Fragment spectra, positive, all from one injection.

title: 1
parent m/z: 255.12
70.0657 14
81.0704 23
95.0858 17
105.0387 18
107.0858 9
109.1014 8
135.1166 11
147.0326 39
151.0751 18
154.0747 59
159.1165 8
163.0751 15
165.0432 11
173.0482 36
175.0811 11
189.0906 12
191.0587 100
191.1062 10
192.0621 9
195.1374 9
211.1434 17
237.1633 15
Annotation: Fragments with one fitting formula: 109.1014 C8H13+, 95.0858 C7H11+. It comes off at 33.0 min.

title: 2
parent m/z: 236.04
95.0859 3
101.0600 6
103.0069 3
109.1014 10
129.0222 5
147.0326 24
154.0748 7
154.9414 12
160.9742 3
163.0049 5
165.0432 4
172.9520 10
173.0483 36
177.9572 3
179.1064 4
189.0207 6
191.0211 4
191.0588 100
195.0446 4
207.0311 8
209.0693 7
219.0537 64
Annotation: No annotation. It comes off at 33.0 min.

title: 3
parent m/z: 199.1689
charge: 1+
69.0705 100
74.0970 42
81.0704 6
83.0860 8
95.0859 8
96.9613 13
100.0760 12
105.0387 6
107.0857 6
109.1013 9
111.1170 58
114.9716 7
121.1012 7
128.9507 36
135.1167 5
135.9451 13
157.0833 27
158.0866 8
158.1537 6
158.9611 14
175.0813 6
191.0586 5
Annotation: Fragments with one fitting formula: 158.1537 C9H20NO+, 111.1170 C8H15+, 109.1013 C8H13+, 95.0859 C7H11+. It comes off at 33.0 min.

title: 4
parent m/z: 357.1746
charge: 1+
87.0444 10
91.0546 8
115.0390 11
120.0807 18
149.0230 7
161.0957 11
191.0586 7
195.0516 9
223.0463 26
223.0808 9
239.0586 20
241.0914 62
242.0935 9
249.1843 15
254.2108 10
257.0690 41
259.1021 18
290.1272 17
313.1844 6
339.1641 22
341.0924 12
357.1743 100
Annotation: Fragments with one fitting formula: 120.0807 C8H10N+, 115.0390 C5H7O3+, 91.0546 C7H7+, 87.0444 C4H7O2+. It comes off at 33.0 min.

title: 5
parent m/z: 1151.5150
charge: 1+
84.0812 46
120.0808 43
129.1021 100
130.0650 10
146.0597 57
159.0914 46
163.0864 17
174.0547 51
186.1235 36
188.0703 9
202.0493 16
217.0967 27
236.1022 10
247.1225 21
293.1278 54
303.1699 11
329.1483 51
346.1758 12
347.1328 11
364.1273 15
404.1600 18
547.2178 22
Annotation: Fragments with one fitting formula: 159.0914 C10H11N2+, 130.0650 C9H8N+, 129.1021 C6H13N2O+, 120.0808 C8H10N+. It comes off at 33.0 min.

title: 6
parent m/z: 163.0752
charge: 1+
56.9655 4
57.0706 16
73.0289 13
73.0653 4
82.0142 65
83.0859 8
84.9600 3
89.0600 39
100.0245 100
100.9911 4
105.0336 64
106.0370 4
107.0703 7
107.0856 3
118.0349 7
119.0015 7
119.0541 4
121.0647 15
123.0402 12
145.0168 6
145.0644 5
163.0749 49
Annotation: Fragments with one fitting formula: 121.0647 C8H9O+, 89.0600 C4H9O2+. It comes off at 33.1 min.

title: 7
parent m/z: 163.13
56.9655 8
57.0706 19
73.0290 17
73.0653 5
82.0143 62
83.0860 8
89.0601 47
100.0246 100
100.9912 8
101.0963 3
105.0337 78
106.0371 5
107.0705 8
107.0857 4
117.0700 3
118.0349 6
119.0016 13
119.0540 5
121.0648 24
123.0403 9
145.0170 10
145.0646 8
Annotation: Unassigned. It comes off at 33.1 min.

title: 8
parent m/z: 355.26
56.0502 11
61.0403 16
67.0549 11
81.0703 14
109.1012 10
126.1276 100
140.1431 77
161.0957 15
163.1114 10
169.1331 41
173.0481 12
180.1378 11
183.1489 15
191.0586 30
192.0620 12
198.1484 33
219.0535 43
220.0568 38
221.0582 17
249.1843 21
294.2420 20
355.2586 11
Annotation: Fragments with one fitting formula: 169.1331 C9H17N2O+, 163.1114 C11H15O+, 140.1431 C9H18N+, 126.1276 C8H16N+, 109.1012 C8H13+. It comes off at 33.1 min.

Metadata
Organism: Aspergillus wentii
Mass spectrometer: Q Exactive
Title: FAC-MS A terreus
